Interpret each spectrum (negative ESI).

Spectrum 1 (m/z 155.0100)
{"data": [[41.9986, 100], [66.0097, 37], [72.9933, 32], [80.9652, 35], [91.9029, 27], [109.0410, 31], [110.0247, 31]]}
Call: [M-H]- of C5H4N2O4; best candidate, uncertain: 2,4-dihydroxypyrimidine-5-carboxylic acid, O=C(O)c1c[nH]c(=O)[nH]c1=O. The spectrum may be mixed. Elutes at 4.4 min. CE 30.

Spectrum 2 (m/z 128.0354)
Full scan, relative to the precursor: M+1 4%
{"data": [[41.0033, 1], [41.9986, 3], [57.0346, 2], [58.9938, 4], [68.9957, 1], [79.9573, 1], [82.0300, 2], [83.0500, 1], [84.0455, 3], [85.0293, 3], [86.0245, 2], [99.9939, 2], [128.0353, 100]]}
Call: The ion is C5H6NO3-. Estimated probability 0.99. Elutes at 4.4 min. CE 30.
Peaks: 41.0033: C2HO- (loss of C3H5NO2) | 41.9986: CNO- (loss of C4H6O2) | 57.0346: C3H5O- (loss of C2HNO2) | 82.0300: C4H4NO- (loss of CH2O2) | 84.0455: C4H6NO- (loss of CO2) | 85.0293: C4H5O2- (loss of HNCO) | 86.0245: C3H4NO2- (loss of C2H2O) | 128.0353: precursor

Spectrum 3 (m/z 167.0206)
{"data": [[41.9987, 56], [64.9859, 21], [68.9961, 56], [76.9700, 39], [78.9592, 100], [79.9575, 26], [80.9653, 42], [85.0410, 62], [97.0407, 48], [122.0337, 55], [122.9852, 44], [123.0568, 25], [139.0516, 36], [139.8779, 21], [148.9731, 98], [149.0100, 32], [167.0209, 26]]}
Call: Reads as inorganic or metal-containing ion. Estimated probability 0.80. The spectrum may be mixed. Elutes at 4.4 min. CE 30.

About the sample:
Acquired on: Thermo Orbitrap Exploris 120
Study design: Untargeted metabolomics of wild-type and CRISPR TIGAR-knockout HT-29 Cl.16E goblet-like colon cells grown in bicarbonate-free DMEM with dialyzed serum. The design compares knockout with wild type, three biological replicates each, to see effects on the pentose phosphate pathway.
Run type: pooled QC
Sample metadata: material: Tumor cells; chromatography: HILIC; ACQUITY UPLC BEH Amide (150 x 2.1 mm, 1.7 μm)
Study: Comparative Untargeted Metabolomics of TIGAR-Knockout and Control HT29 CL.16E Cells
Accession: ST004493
